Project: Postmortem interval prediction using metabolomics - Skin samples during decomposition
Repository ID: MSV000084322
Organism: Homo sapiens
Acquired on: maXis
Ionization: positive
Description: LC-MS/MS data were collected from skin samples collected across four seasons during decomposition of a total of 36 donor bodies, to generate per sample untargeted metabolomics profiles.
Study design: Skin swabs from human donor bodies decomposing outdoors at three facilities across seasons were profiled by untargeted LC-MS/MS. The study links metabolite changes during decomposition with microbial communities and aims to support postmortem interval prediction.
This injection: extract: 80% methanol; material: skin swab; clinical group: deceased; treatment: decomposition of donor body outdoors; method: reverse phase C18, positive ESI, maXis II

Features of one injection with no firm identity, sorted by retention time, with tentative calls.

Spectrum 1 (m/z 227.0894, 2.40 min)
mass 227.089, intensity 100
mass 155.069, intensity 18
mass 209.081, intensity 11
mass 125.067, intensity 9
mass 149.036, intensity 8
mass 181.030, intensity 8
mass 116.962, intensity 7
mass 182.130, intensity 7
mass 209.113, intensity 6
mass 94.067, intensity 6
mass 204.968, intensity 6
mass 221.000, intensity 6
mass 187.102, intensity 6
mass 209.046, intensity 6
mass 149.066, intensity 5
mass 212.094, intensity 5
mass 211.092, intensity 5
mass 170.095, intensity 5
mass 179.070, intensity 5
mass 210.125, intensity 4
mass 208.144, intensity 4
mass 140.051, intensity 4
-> The ion is C11H15O5+. This scan alone may not settle the call.

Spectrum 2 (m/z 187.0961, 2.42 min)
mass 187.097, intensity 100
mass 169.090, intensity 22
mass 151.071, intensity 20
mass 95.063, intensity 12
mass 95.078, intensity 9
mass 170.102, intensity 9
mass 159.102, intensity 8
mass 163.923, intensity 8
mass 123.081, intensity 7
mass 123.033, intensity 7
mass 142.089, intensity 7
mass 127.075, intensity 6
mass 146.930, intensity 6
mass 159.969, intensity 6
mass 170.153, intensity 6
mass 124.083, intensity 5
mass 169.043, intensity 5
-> The ion is C9H15O4+. This scan alone may not settle the call.

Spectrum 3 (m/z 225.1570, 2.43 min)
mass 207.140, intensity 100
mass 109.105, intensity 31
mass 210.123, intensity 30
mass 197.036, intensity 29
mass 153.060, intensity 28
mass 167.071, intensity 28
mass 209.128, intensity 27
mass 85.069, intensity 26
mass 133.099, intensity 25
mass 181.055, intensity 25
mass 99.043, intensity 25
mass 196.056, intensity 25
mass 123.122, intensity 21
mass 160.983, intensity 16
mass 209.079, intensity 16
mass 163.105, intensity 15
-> Tentative composition C12H21N2O2+. This scan alone may not settle the call.

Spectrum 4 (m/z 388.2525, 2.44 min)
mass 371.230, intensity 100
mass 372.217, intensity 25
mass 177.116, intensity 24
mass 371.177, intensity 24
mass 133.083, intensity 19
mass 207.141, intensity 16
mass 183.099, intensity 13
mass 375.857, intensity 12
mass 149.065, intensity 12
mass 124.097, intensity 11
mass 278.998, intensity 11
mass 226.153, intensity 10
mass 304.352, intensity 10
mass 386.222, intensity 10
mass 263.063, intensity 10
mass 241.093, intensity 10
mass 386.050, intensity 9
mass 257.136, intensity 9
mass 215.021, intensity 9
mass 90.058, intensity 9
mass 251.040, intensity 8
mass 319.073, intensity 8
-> The ion is C16H38NO9+. This scan alone may not settle the call.

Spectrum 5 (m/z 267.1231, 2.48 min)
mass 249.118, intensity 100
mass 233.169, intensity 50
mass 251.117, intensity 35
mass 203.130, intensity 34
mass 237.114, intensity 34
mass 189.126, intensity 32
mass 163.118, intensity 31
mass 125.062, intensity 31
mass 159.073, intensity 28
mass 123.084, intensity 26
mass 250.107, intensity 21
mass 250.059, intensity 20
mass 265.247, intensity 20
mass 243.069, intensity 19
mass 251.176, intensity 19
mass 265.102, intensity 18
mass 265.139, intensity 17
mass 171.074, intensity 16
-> Tentative composition C14H19O5+. This scan alone may not settle the call. Some main peaks are unassigned, so the spectrum may be mixed.

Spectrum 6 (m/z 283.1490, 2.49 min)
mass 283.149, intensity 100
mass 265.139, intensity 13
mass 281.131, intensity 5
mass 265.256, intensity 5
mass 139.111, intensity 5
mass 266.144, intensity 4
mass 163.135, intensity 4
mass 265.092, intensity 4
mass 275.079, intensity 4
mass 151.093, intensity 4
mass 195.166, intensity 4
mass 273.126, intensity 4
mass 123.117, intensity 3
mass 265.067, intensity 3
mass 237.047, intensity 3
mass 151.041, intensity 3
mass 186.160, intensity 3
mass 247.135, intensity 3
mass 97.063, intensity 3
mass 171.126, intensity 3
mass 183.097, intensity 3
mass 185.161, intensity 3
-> Precursor loses H2O to 265.139.

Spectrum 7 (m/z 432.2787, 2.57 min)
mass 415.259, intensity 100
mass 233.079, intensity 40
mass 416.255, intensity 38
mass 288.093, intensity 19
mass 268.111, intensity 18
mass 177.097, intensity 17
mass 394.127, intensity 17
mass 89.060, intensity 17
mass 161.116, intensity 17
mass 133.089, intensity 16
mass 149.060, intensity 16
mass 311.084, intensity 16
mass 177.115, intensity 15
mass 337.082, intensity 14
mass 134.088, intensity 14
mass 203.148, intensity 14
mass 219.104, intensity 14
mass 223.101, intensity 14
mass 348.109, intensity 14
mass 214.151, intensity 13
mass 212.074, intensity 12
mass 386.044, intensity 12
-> Tentative composition C18H42NO10+. This ion alone may not settle the call. Some main peaks are unassigned, so the spectrum may be mixed.

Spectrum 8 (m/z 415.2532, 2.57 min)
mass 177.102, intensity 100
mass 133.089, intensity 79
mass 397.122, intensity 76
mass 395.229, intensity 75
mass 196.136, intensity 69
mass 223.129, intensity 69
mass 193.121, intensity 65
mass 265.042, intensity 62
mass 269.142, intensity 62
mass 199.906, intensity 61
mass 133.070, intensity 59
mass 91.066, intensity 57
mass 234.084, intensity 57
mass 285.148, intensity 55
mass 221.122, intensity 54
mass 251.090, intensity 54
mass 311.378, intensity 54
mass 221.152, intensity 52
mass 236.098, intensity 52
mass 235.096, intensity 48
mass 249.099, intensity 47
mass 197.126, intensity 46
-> The ion is C18H39O10+. This scan alone may not settle the call. Some main peaks are unassigned, so the spectrum may be mixed.

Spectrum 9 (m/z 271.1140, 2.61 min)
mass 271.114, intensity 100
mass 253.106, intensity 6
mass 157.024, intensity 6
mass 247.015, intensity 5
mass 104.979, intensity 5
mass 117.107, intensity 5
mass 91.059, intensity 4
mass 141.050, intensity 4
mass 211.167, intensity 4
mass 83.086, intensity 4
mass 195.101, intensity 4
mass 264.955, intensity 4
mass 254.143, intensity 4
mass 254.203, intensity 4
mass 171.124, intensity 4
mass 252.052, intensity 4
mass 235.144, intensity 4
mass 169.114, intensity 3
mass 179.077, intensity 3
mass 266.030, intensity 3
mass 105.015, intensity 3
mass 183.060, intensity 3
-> The ion is C11H20NaO6+. This ion alone may not settle the call.

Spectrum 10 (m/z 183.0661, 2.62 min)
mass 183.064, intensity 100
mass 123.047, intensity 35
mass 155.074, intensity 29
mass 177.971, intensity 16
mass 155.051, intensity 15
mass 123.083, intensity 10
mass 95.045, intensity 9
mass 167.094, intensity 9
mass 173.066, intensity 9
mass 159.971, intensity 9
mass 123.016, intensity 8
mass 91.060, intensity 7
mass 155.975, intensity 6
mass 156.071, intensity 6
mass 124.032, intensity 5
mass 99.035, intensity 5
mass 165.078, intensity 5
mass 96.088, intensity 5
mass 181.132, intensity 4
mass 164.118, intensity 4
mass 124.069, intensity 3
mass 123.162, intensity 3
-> The ion is C9H11O4+. This scan alone may not settle the call.

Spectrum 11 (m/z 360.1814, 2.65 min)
mass 163.074, intensity 100, label C10H11O2+
mass 164.074, intensity 19
mass 358.185, intensity 17
mass 113.024, intensity 14, label C5H5O3+
mass 182.108, intensity 13
mass 213.055, intensity 12, label C13H9O3+
mass 167.055, intensity 12
mass 189.088, intensity 12
mass 105.036, intensity 11
mass 307.190, intensity 10
mass 209.138, intensity 9
mass 149.064, intensity 9
mass 239.117, intensity 8
mass 183.104, intensity 8
mass 327.866, intensity 8
mass 272.061, intensity 7
mass 237.145, intensity 7
mass 325.158, intensity 6
mass 250.266, intensity 6
mass 213.033, intensity 6
mass 196.108, intensity 5
mass 183.063, intensity 5, label C9H11O4+
-> [M+NH4]+ of C20H22O5; best candidate, uncertain: Di(propylene glycol) dibenzoate, CC(COCC(C)OC(=O)c1ccccc1)OC(=O)c1ccccc1. This scan alone may not settle the call. Confidence 0.56.
Structure candidates for C20H22O5 [M+NH4]+, most likely first: Di(propylene glycol) dibenzoate, CC(COCC(C)OC(=O)c1ccccc1)OC(=O)c1ccccc1: 0.56 | 2-(2-benzoyloxypropoxy)propyl benzoate, CC(COC(=O)c1ccccc1)OCC(C)OC(=O)c1ccccc1: 0.10 | 2-(1-benzoyloxypropan-2-yloxy)propyl benzoate, CC(COC(=O)c1ccccc1)OC(C)COC(=O)c1ccccc1: 0.05 | 3-(3-benzoyloxypropoxy)propyl benzoate, O=C(OCCCOCCCOC(=O)c1ccccc1)c1ccccc1: 0.04 | other: 0.25

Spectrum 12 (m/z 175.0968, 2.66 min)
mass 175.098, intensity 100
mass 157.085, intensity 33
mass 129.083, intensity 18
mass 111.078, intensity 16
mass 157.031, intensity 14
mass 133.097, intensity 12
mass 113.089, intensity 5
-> The ion is C8H15O4+. This scan alone may not settle the call.

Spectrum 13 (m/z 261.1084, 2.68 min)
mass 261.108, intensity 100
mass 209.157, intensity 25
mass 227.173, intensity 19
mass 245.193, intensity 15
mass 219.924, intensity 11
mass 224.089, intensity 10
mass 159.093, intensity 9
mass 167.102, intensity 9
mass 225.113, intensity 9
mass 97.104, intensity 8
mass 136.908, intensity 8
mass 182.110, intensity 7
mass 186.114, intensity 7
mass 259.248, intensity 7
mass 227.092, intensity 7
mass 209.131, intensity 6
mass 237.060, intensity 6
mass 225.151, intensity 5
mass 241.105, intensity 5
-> Tentative composition C13H18NaO4+. This ion alone may not settle the call.

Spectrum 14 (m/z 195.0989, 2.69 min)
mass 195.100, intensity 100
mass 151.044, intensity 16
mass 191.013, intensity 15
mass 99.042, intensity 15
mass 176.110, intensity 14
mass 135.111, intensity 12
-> Tentative composition C11H15O3+. This scan alone may not settle the call.

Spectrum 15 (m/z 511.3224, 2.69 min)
mass 267.156, intensity 100, label C13H24NaO4+
mass 268.158, intensity 26
mass 265.138, intensity 24
mass 187.072, intensity 19
mass 337.105, intensity 18
mass 267.108, intensity 11, label C10H19O8+
mass 337.062, intensity 11
mass 207.089, intensity 9
mass 163.076, intensity 8, label C10H11O2+
mass 201.006, intensity 8
mass 233.121, intensity 8
mass 249.142, intensity 8
mass 509.263, intensity 8
mass 343.124, intensity 7
mass 271.116, intensity 7
mass 495.307, intensity 7
mass 227.052, intensity 6, label C8H12NaO6+
mass 183.076, intensity 6
mass 192.036, intensity 6
mass 181.054, intensity 6
mass 331.181, intensity 6
mass 365.146, intensity 6
-> Tentatively Brassylic acid, O=C(O)CCCCCCCCCCCC(=O)O or a related isomer (C13H24O4, [2M+Na]+). This ion alone may not settle the call. Confidence 0.51.

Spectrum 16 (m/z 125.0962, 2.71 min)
mass 125.095, intensity 100, label C8H13O+ precursor
mass 97.102, intensity 18, label C7H13+ loss of CO
mass 81.070, intensity 16, label C6H9+ loss of C2H4O
mass 97.083, intensity 14
mass 84.953, intensity 11
mass 107.060, intensity 8
-> Ion C8H13O+, likely [M+H]+ of C8H12O; structure open. Confidence 0.76.
Structure candidates for C8H12O [M+H]+, most likely first: 2,6-Octadienal, CC=CCCC=CC=O: 0.25 | 2,2,4-trimethylcyclopent-3-en-1-one, CC1=CC(C)(C)C(=O)C1: 0.09 | 3-methylhepta-2,6-dienal, C=CCCC(C)=CC=O: 0.04 | other: 0.62

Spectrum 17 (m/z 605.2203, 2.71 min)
mass 605.221, intensity 100, label C28H38NaO13+ precursor
mass 365.131, intensity 17, label C11H25O13+
mass 293.139, intensity 11
mass 337.085, intensity 6
mass 337.102, intensity 6, label C18H18NaO5+
mass 249.108, intensity 6, label C12H18NaO4+
mass 281.108, intensity 5
mass 110.092, intensity 3
mass 233.119, intensity 3, label C14H17O3+
mass 261.118, intensity 3
mass 295.145, intensity 3
mass 265.144, intensity 3, label C15H21O4+
mass 339.117, intensity 3, label C18H20NaO5+
mass 354.107, intensity 3
mass 323.138, intensity 3
mass 495.154, intensity 3, label C23H27O12+
mass 366.153, intensity 3
mass 591.191, intensity 3
mass 163.053, intensity 3
mass 603.386, intensity 3
mass 367.143, intensity 3, label C18H23O8+
mass 380.990, intensity 3
-> Tentatively Lyoniresinol 9'-glucoside, COc1cc(C2c3c(cc(OC)c(O)c3OC)CC(CO)C2COC2OC(CO)C(O)C(O)C2O)cc(OC)c1O or a related isomer (C28H38O13, [M+Na]+). This scan alone may not settle the call. Confidence 0.52.
Structure candidates for C28H38O13 [M+Na]+, most likely first: Lyoniresinol 9'-glucoside, COc1cc(C2c3c(cc(OC)c(O)c3OC)CC(CO)C2COC2OC(CO)C(O)C(O)C2O)cc(OC)c1O: 0.52 | other: 0.48

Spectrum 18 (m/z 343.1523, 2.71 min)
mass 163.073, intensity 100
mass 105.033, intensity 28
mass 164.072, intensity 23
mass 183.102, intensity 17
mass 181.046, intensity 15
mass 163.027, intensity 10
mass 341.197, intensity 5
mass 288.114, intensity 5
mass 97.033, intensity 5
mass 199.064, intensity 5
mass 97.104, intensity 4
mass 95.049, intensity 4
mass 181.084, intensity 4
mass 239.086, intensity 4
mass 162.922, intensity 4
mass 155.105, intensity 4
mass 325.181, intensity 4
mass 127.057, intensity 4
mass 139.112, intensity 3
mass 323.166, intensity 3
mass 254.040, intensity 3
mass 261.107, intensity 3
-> Tentative composition C20H23O5+. Some main peaks are unassigned, so the spectrum may be mixed.

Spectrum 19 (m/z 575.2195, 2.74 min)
mass 365.131, intensity 100
mass 337.107, intensity 71
mass 366.128, intensity 63
mass 261.115, intensity 37, label C15H17O4+
mass 338.102, intensity 23
mass 573.204, intensity 16
mass 325.165, intensity 15
mass 338.044, intensity 15
mass 387.164, intensity 14
mass 417.143, intensity 13
mass 153.119, intensity 11
mass 243.148, intensity 11
mass 425.098, intensity 11
mass 305.148, intensity 11
mass 324.184, intensity 11
mass 265.144, intensity 11, label C15H21O4+
mass 423.064, intensity 11
mass 181.052, intensity 11
mass 243.114, intensity 11
mass 283.115, intensity 11
mass 301.119, intensity 10, label C19H18NaO2+
mass 337.052, intensity 10, label C13H14NaO9+
-> Ion C31H36NaO9+, likely [M+Na]+ of C31H36O9; structure open. This scan alone may not settle the call. Confidence 0.70.

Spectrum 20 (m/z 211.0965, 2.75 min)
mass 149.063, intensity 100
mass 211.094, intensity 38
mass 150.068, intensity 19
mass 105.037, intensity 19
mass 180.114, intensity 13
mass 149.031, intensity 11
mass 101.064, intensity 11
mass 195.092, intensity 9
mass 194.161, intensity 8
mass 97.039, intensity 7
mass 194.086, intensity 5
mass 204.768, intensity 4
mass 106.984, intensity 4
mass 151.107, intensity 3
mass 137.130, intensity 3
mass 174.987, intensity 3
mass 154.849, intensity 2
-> The ion is C11H15O4+. This scan alone may not settle the call. Some main peaks are unassigned, so the spectrum may be mixed.

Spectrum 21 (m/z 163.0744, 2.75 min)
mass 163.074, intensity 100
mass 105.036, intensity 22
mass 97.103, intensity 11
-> The ion is C10H11O2+. This scan alone may not settle the call.

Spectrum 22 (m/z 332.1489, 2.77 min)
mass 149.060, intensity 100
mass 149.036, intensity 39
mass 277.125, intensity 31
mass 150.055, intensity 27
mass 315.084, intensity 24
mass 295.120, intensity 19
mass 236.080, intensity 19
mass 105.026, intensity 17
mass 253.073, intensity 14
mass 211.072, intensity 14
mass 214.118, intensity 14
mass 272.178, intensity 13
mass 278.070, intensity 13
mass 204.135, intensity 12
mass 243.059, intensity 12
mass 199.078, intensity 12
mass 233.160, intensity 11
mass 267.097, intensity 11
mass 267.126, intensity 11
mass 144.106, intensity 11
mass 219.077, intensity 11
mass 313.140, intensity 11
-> Tentative composition C18H22NO5+. This scan alone may not settle the call. Some main peaks are unassigned, so the spectrum may be mixed.
